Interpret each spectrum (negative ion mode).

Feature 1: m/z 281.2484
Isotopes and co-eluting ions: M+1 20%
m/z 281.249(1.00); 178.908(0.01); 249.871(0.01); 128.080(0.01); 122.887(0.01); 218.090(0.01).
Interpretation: Ion formula probably C18H33O2-. tR 550 s.

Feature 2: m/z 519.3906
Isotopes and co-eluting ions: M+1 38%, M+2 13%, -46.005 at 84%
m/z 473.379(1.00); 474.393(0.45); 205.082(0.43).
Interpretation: Ion formula C28H55O8-; adduct and structure open. A better scan would help confirm this. tR 542 s.

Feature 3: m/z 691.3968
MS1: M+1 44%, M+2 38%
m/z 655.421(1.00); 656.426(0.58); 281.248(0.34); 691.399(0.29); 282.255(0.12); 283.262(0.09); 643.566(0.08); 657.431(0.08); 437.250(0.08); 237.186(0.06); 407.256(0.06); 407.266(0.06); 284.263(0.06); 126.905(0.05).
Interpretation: Tentatively CC(C)(C)c1cc(CCC(=O)OCC(CO)(CO)COC(=O)CCc2cc(C(C)(C)C)c(O)c(C(C)(C)C)c2)cc(C(C)(C)C)c1O (C39H60O8, [M+Cl]-). Another ion of the same compound would help confirm this. Confidence 0.63. tR 549 s.
Annotated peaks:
  237.186 C15H25O2-
  281.248 C18H33O2-
  407.256 C21H40ClO5-
  407.266 C20H39O8-
  655.421 C39H59O8- loss of HCl
  691.399 precursor

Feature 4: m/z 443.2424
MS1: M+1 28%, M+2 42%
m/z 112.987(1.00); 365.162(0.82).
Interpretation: Ion formula C26H35O6-; adduct and structure open. A better scan would help confirm this. tR 544 s.

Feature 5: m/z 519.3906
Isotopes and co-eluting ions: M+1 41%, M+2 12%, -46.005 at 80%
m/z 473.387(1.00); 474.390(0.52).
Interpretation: Ion formula probably C28H55O8-. Confidence 0.72. tR 546 s.
Annotated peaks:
  473.387 C27H53O6- loss of CH2O2

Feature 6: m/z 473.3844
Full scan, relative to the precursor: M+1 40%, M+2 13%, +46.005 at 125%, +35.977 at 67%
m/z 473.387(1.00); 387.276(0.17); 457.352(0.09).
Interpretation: Ion formula probably C27H53O6-. Another ion of the same compound would help confirm this. Confidence 0.55. tR 544 s.
Annotated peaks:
  387.276 C21H39O6- loss of C6H14
  457.352 C26H49O6- loss of CH4
  473.387 precursor

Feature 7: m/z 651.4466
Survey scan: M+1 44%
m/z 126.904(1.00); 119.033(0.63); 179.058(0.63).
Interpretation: Ion formula probably C37H63O9-. A better scan would help confirm this. Some main peaks are unassigned, so the spectrum may be mixed. tR 542 s.

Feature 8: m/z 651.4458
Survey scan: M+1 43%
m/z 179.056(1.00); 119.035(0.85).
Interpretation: Ion formula probably C37H63O9-. A better scan would help confirm this. Confidence 0.74. tR 546 s.
Annotated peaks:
  119.035 C4H7O4-
  179.056 C6H11O6-

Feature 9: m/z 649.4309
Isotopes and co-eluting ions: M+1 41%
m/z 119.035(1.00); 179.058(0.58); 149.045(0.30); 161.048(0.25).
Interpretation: Ion formula C37H61O9-; adduct and structure open. A better scan would help confirm this. Confidence 0.91. tR 553 s.
Annotated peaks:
  119.035 C4H7O4-
  149.045 C5H9O5-

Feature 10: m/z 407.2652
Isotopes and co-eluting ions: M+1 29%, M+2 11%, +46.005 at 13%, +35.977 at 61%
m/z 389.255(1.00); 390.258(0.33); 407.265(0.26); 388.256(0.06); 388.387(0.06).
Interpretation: Ion formula C20H39O8-; adduct and structure open. A better scan would help confirm this. Confidence 0.91. tR 542 s.
Annotated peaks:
  389.255 C20H37O7- loss of H2O
  407.265 precursor

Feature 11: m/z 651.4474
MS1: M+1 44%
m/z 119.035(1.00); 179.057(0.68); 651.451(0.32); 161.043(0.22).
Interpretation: Ion formula probably C37H63O9-. A better scan would help confirm this. Confidence 0.74. tR 548 s.
Annotated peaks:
  119.035 C4H7O4-
  179.057 C6H11O6-
  651.451 precursor

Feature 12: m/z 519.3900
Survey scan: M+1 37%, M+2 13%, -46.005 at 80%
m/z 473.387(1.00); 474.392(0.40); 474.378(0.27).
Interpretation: Ion formula probably C28H55O8-. tR 544 s.

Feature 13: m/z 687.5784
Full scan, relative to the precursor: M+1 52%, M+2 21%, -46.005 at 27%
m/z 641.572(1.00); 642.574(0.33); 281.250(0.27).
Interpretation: Ion formula probably C40H79O8-. Confidence 0.70. tR 546 s.
Annotated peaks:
  641.572 C39H77O6- loss of CH2O2

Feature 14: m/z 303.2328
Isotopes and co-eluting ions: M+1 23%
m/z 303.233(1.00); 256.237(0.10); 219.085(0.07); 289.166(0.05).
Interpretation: Ion formula probably C20H31O2-. A better scan would help confirm this. tR 546 s.

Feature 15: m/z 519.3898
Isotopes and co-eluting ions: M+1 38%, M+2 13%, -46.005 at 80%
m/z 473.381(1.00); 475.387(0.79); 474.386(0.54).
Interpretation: Ion formula probably C28H55O8-. A better scan would help confirm this. Some main peaks are unassigned, so the spectrum may be mixed. tR 550 s.

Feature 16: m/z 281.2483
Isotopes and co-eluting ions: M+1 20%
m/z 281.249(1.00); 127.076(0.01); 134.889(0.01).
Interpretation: Ion formula probably C18H33O2-. A better scan would help confirm this. Confidence 0.82. tR 552 s.
Annotated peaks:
  127.076 C7H11O2-
  281.249 precursor

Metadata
Organism or sample type: Asparagopsis taxiformis
Instrument: Bruker timsTOF
Study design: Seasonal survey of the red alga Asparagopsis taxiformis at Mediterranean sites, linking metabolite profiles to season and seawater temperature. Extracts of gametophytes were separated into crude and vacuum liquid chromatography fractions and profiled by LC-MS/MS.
Time: Fall
Sampling year: 2021
Material: gametophyte thalli
This injection: temp: 27; site: Shikmona
Dataset: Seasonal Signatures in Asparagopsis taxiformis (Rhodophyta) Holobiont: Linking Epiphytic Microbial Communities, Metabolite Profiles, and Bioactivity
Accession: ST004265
